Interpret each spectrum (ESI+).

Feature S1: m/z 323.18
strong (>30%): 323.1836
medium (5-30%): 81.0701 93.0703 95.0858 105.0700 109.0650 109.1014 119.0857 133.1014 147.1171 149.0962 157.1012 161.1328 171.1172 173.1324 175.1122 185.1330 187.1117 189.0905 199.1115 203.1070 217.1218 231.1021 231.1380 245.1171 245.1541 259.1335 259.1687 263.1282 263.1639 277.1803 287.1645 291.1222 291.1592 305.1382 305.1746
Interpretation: Probably not a sample metabolite as such: calcium adduct ion, CaC13H33NO3S+. (p = 0.52). Retention time: 9.1 min.

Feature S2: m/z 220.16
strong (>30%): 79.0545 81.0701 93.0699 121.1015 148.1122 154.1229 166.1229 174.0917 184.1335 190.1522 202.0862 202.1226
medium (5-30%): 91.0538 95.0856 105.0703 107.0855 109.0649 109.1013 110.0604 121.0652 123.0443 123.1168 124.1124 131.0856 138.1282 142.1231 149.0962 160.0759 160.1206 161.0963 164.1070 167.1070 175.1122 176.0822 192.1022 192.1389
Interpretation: Formula: undetermined. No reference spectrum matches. Retention time: 5.0 min.

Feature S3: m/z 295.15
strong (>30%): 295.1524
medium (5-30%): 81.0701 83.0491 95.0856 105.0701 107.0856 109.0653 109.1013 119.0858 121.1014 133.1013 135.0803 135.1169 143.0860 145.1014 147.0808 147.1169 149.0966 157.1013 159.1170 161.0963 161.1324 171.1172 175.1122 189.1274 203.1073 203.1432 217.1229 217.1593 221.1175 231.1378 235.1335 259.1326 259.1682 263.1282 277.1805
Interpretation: By mass alone: 171.1172 C13H15+, 159.1170 C12H15+, 143.0860 C11H11+, 135.1169 C10H15+, 121.1014 C9H13+, 119.0858 C9H11+, 109.1013 C8H13+, 107.0856 C8H11+, 105.0701 C8H9+, 95.0856 C7H11+, 83.0491 C5H7O+, 81.0701 C6H9+. Formula: undetermined. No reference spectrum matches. Retention time: 9.1 min.

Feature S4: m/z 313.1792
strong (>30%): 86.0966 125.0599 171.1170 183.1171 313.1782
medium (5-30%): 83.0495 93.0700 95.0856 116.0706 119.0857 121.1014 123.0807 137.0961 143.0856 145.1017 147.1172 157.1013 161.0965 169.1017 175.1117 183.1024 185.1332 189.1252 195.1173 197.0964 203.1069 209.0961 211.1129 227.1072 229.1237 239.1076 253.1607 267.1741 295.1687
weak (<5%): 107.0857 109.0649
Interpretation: By mass alone: 171.1170 C13H15+, 169.1017 C13H13+, 147.1172 C11H15+, 143.0856 C11H11+, 137.0961 C9H13O+, 125.0599 C7H9O2+, 123.0807 C8H11O+, 121.1014 C9H13+, 119.0857 C9H11+, 109.0649 C7H9O+, 107.0857 C8H11+, 95.0856 C7H11+, 93.0700 C7H9+, 86.0966 C5H12N+, 83.0495 C5H7O+. Possible markers: 86.0966 (leucine or isoleucine immonium). Formula: undetermined. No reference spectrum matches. Retention time: 9.0 min.

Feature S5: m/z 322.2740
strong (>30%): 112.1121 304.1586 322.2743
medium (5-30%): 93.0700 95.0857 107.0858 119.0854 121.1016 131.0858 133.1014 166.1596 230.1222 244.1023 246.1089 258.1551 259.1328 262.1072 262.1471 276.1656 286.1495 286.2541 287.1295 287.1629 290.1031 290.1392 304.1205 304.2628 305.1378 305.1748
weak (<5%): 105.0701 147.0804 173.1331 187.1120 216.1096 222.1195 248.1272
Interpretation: By mass alone: 166.1596 C11H20N+, 121.1016 C9H13+, 119.0854 C9H11+, 112.1121 C7H14N+, 107.0858 C8H11+, 105.0701 C8H9+, 95.0857 C7H11+, 93.0700 C7H9+. Formula: undetermined. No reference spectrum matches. Retention time: 6.5 min.

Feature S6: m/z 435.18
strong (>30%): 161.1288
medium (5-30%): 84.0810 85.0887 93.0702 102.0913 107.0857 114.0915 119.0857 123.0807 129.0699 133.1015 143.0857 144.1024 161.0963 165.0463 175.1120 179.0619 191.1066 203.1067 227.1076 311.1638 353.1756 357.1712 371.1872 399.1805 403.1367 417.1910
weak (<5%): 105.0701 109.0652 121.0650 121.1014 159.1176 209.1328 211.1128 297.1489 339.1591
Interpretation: By mass alone: 161.1288 C7H17N2O2+, 144.1024 C7H14NO2+, 143.0857 C11H11+, 129.0699 C10H9+, 123.0807 C8H11O+, 119.0857 C9H11+, 114.0915 C6H12NO+, 107.0857 C8H11+, 102.0913 C5H12NO+, 93.0702 C7H9+, 84.0810 C5H10N+. Possible markers: 84.0810 (lysine or pipecolate immonium). Formula: undetermined. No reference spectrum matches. Retention time: 7.1 min.

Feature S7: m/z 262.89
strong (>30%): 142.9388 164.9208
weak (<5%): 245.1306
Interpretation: Likely inorganic or metal-containing ion. (p = 0.80). Retention time: 0.7 min.

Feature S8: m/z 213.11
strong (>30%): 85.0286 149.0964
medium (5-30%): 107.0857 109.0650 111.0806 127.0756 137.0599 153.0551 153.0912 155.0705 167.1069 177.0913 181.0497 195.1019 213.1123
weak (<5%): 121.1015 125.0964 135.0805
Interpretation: By mass alone: 155.0705 C8H11O3+, 153.0551 C8H9O3+, 137.0599 C8H9O2+. Formula: undetermined. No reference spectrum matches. Retention time: 4.9 min.

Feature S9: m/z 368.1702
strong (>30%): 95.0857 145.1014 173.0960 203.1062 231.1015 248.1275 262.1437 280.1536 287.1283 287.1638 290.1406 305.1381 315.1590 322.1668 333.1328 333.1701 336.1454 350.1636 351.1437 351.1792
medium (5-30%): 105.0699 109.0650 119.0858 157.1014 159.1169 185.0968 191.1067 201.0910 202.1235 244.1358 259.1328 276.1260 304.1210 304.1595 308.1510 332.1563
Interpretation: By mass alone: 159.1169 C12H15+, 119.0858 C9H11+, 109.0650 C7H9O+, 105.0699 C8H9+, 95.0857 C7H11+. Formula: undetermined. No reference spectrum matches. Retention time: 6.1 min.

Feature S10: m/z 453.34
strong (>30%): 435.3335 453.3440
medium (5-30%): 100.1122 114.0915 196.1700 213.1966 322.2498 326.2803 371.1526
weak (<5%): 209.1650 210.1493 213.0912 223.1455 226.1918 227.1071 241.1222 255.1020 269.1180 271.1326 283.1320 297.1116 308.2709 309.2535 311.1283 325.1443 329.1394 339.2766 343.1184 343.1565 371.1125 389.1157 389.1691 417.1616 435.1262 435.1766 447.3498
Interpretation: By mass alone: 114.0915 C6H12NO+, 100.1122 C6H14N+. Formula: undetermined. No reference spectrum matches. Retention time: 4.5 min.

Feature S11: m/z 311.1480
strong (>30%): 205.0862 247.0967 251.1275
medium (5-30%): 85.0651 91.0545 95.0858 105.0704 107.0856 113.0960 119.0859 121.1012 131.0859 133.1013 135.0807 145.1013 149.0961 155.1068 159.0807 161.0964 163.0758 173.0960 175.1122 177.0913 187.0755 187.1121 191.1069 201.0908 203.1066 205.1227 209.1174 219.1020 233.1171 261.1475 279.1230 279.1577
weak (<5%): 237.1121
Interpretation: By mass alone: 155.1068 C9H15O2+, 149.0961 C10H13O+, 135.0807 C9H11O+, 131.0859 C10H11+, 121.1012 C9H13+, 119.0859 C9H11+, 113.0960 C7H13O+, 107.0856 C8H11+, 105.0704 C8H9+, 95.0858 C7H11+, 91.0545 C7H7+, 85.0651 C5H9O+. Formula: undetermined. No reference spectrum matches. Retention time: 9.0 min.

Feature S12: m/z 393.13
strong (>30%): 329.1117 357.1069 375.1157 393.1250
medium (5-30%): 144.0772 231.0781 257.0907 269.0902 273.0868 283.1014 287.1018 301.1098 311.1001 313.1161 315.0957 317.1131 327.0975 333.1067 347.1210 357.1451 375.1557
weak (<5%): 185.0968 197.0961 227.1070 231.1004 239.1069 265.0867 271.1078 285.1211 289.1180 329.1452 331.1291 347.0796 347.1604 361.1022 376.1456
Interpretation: By mass alone: 144.0772 C5H10N3O2+. Formula: undetermined. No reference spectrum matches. Retention time: 2.6 min.

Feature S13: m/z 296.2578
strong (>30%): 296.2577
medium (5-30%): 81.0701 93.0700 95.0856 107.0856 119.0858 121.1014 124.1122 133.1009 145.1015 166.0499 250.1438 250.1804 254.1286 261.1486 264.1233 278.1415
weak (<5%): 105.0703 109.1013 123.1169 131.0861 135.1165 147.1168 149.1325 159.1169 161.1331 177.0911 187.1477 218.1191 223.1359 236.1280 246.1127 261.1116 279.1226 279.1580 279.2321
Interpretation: By mass alone: 149.1325 C11H17+, 135.1165 C10H15+, 124.1122 C8H14N+, 123.1169 C9H15+, 121.1014 C9H13+, 109.1013 C8H13+, 107.0856 C8H11+, 95.0856 C7H11+, 93.0700 C7H9+, 81.0701 C6H9+. Formula: undetermined. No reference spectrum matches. Retention time: 5.7 min.

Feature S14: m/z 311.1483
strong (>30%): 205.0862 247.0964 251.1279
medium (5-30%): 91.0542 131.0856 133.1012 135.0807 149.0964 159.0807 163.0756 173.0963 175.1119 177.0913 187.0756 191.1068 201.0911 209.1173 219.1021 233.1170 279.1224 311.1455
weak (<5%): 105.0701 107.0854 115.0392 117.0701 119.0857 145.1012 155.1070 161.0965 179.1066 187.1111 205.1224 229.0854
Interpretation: By mass alone: 149.0964 C10H13O+, 135.0807 C9H11O+, 131.0856 C10H11+, 91.0542 C7H7+. Formula: undetermined. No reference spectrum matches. Retention time: 7.8 min.

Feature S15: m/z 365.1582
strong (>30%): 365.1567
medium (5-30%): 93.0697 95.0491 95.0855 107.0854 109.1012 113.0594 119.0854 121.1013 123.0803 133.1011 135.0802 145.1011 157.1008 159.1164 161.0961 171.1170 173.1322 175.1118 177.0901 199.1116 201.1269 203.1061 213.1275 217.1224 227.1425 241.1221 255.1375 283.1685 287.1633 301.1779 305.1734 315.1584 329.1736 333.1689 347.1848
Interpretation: By mass alone: 173.1322 C13H17+, 171.1170 C13H15+, 135.0802 C9H11O+, 123.0803 C8H11O+, 121.1013 C9H13+, 119.0854 C9H11+, 113.0594 C6H9O2+, 109.1012 C8H13+, 107.0854 C8H11+, 95.0855 C7H11+, 95.0491 C6H7O+, 93.0697 C7H9+. Formula: undetermined. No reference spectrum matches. Retention time: 8.9 min.

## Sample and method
Source given for the study: environmental samples
Instrument: Q Exactive
Sample: method: C18 reverse phase, positive ESI, Q Exactive; extract: PPL solid-phase extraction, methanol elution; material: seawater dissolved organic matter; latitude and longitude as deposited: 34.85 N, 121.52 W
Data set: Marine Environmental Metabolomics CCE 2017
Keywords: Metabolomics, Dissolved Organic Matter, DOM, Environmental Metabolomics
